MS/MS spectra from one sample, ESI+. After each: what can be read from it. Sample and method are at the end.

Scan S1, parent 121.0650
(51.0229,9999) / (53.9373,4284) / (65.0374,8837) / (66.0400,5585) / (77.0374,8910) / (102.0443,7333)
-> Best ion formula, uncertain: C8H9O+. RT 134 s.
Peak formulas, by exact mass: 51.0229: C4H3+ (loss of C4H6O); 65.0374: C5H5+ (loss of C3H4O); 77.0374: C6H5+ (loss of C2H4O)

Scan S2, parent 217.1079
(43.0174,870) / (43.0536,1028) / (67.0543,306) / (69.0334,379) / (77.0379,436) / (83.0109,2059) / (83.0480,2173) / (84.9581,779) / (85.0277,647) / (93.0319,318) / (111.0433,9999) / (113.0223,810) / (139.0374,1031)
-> Best ion formula, uncertain: C10H17O5+. RT 135 s.
Peak formulas, by exact mass: 43.0174: C2H3O+ (loss of C8H14O4); 43.0536: C3H7+ (loss of C7H10O5); 77.0379: C6H5+ (loss of C4H12O5); 83.0480: C5H7O+ (loss of C5H10O4); 85.0277: C4H5O2+ (loss of C6H12O3); 111.0433: C6H7O2+ (loss of C4H10O3); 113.0223: C5H5O3+ (loss of C5H12O2); 139.0374: C7H7O3+ (loss of C3H10O2)

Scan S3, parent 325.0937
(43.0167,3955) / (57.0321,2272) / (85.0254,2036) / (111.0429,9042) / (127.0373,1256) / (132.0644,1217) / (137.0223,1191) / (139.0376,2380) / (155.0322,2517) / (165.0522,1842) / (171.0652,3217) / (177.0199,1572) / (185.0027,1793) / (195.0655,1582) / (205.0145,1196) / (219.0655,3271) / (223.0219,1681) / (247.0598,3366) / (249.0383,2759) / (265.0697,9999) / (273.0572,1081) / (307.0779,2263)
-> Best ion formula, uncertain: C15H17O8+. RT 135 s.
Peak formulas, by exact mass: 43.0167: C2H3O+; 57.0321: C3H5O+; 111.0429: C6H7O2+; 127.0373: C6H7O3+ (loss of C9H10O5); 137.0223: C7H5O3+ (loss of C8H12O5); 139.0376: C7H7O3+ (loss of C8H10O5); 155.0322: C7H7O4+ (loss of C8H10O4); 223.0219: C10H7O6+ (loss of C5H10O2); 247.0598: C13H11O5+ (loss of C2H6O3); 249.0383: C12H9O6+ (loss of C3H8O2); 265.0697: C13H13O6+ (loss of C2H4O2); 307.0779: C15H15O7+ (loss of H2O)
Structure candidates for C15H16O8 [M+H]+, most likely first: [2-acetyloxy-4-(diacetyloxymethyl)phenyl] acetate, CC(=O)Oc1ccc(C(OC(C)=O)OC(C)=O)cc1OC(C)=O (9%); COC(=O)c1ccc(COCOCc2ccc(C(=O)OC)o2)o1 (5%); other (86%)

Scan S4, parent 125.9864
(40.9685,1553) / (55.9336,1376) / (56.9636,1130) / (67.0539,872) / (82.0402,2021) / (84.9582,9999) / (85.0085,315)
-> Likely inorganic or metal-containing ion. RT 138 s.

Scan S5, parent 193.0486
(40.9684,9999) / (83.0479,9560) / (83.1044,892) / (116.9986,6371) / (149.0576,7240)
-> Best ion formula, uncertain: C8H10NaO4+. Another ion of the same compound would help confirm this. RT 142 s.

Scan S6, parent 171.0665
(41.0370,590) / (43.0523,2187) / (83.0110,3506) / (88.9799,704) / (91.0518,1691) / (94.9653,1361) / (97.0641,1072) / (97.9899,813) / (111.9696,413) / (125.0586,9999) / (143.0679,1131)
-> Ion C8H11O4+, likely [M+H]+ of C8H10O4; structure open. This scan alone may not settle the call. RT 142 s.
Peak formulas, by exact mass: 97.0641: C6H9O+ (loss of C2H2O3); 125.0586: C7H9O2+ (loss of CH2O2)

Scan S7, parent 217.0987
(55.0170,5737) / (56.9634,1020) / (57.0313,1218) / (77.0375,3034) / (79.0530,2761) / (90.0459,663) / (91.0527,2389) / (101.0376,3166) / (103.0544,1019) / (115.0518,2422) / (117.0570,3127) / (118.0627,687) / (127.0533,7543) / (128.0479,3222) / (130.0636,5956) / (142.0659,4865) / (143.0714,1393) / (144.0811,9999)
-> Ion C12H13N2O2+, likely [M+H]+ of C12H12N2O2; structure open. RT 148 s.
Peak formulas, by exact mass: 55.0170: C3H3O+ (loss of C9H10N2O); 77.0375: C6H5+ (loss of C6H8N2O2); 79.0530: C6H7+ (loss of C6H6N2O2); 91.0527: C7H7+ (loss of C5H6N2O2); 101.0376: C8H5+ (loss of C4H8N2O2); 103.0544: C8H7+ (loss of C4H6N2O2); 117.0570: C8H7N+•; 127.0533: C10H7+ (loss of C2H6N2O2); 128.0479: C9H6N+ (loss of C3H7NO2); 130.0636: C9H8N+ (loss of C3H5NO2)
Structure candidates for C12H12N2O2 [M+H]+, most likely first: 4-hydroxy-3,4,5,10-tetrahydro-2H-azepino[3,4-b]indol-1-one, O=C1NCC(O)Cc2c1[nH]c1ccccc21 (7%); 2-[2-(1H-indol-3-yl)ethylimino]acetic acid, O=C(O)C=NCCc1c[nH]c2ccccc12 (3%); other (90%)

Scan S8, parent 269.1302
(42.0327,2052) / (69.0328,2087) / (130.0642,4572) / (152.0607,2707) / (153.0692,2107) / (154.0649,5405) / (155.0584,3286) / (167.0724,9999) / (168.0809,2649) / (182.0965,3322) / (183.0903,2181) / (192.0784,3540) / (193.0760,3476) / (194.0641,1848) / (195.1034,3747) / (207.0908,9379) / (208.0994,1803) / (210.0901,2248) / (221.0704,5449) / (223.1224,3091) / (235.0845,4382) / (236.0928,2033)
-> Ion C16H17N2O2+, likely [M+H]+ of C16H16N2O2; structure open. RT 178 s.
Peak formulas, by exact mass: 42.0327: C2H4N+; 69.0328: C4H5O+; 130.0642: C9H8N+ (loss of C7H9NO2); 152.0607: C12H8+•; 153.0692: C12H9+ (loss of C4H8N2O2); 154.0649: C11H8N+ (loss of C5H9NO2); 167.0724: C12H9N+•; 183.0903: C12H11N2+ (loss of C4H6O2); 195.1034: C14H13N+•; 207.0908: C14H11N2+ (loss of C2H6O2); 210.0901: C14H12NO+ (loss of C2H5NO); 221.0704: C14H9N2O+ (loss of C2H8O); 223.1224: C15H15N2+ (loss of CH2O2); 235.0845: C15H11N2O+ (loss of CH6O); 236.0928: C15H12N2O+•
Structure candidates for C16H16N2O2 [M+H]+, most likely first: Lysergic acid, CN1CC(C(=O)O)C=C2c3cccc4[nH]cc(c34)CC21 (46%); Rugulovasine B, CNC1Cc2c[nH]c3cccc(c23)C12C=C(C)C(=O)O2 (7%); CN1CC(C(=O)O)=CC2c3cccc4[nH]cc(c34)CC21 (3%); other (44%)

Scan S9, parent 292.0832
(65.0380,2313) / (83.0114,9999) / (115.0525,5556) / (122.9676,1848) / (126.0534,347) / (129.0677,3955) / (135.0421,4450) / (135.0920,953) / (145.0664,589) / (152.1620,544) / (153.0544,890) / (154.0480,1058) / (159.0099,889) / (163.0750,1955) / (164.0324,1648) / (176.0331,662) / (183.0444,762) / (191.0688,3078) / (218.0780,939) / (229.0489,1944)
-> Best ion formula, uncertain: C14H14NO6+. This scan alone may not settle the call. RT 188 s.
Peak formulas, by exact mass: 65.0380: C5H5+; 83.0114: C4H3O2+; 153.0544: C8H9O3+ (loss of C6H5NO3); 154.0480: C7H8NO3+ (loss of C7H6O3); 163.0750: C10H11O2+ (loss of C4H3NO4); 164.0324: C8H6NO3+ (loss of C6H8O3); 176.0331: C9H6NO3+ (loss of C5H8O3); 191.0688: C11H11O3+ (loss of C3H3NO3); 229.0489: C13H9O4+ (loss of CH5NO2)

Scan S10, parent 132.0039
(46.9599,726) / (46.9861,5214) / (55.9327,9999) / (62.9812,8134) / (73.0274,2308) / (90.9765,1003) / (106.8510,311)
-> Likely inorganic or metal-containing ion. RT 198 s.

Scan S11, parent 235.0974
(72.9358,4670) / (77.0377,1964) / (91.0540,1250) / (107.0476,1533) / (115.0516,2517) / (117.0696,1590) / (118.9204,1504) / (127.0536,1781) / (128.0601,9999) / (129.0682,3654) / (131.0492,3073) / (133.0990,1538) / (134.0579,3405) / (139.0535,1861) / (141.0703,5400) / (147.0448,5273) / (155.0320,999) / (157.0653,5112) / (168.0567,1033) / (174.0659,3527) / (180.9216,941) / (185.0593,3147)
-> Ion formula C13H15O4+; adduct and structure open. RT 212 s.

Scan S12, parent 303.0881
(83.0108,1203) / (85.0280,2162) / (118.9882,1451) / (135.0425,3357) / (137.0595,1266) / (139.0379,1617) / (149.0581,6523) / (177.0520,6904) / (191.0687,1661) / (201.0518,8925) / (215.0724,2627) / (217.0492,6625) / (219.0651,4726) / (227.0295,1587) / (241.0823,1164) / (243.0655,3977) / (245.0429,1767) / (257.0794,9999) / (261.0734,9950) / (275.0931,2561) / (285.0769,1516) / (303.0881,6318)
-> Neutral losses: CH2O2 to 257.0794. Fragments with one fitting formula: 137.0595 C8H9O2+, 85.0280 C4H5O2+. RT 237 s.

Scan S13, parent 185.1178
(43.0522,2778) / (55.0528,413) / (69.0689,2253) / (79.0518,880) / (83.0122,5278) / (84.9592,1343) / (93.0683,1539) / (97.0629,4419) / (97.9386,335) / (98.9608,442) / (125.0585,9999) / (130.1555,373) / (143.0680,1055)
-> Ion C10H17O3+, likely [M+H]+ of C10H16O3; structure open. This scan alone may not settle the call. RT 243 s.
Peak formulas, by exact mass: 69.0689: C5H9+ (loss of C5H8O3); 83.0122: C4H3O2+ (loss of C6H14O); 125.0585: C7H9O2+ (loss of C3H8O)

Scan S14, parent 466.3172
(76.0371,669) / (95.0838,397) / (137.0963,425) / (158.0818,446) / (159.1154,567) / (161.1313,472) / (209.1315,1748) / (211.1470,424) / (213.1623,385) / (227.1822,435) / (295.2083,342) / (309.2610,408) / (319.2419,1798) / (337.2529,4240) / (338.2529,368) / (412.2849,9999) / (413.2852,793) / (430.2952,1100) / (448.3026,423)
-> Ion formula C26H44NO6+; adduct and structure open. This scan alone may not settle the call. RT 297 s.

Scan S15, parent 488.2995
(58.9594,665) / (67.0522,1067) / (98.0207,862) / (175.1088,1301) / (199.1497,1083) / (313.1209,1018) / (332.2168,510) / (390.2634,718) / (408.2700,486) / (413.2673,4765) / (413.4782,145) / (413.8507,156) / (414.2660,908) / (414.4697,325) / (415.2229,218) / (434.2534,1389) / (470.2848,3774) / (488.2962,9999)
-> Tentatively glycocholic acid, CC(CCC(=O)NCC(=O)O)C1CCC2C3C(O)CC4CC(O)CCC4(C)C3CC(O)C12C or a related isomer (C26H43NO6, [M+Na]+). Class: Steroids and steroid derivatives. RT 299 s.
Peak formulas, by exact mass: 98.0207: C2H5NNaO2+; 175.1088: C10H16NaO+; 332.2168: C18H31NNaO3+ (loss of C8H12O3); 390.2634: C23H36NO4+ (loss of C3H7NaO2); 413.2673: C26H37O4+ (loss of H6NNaO2); 470.2848: C26H41NNaO5+ (loss of H2O); 488.2962: precursor

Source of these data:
Sample origin: Aspergillus christenseniae
Mass spectrometer: 6545 Q-TOF LC/MS
Study design: Screening of filamentous fungi for production of quinones (toluquinone, terreic acid, anthraquinones) on several agar and liquid media. Extracts of colonies, agar or supernatant were analysed by UHPLC-DAD-QTOF MS to see which strains and media yield the quinones.
Run details: setting: agar plate screening; medium: malt extract autolysate agar; strain: IBT 22043
Project: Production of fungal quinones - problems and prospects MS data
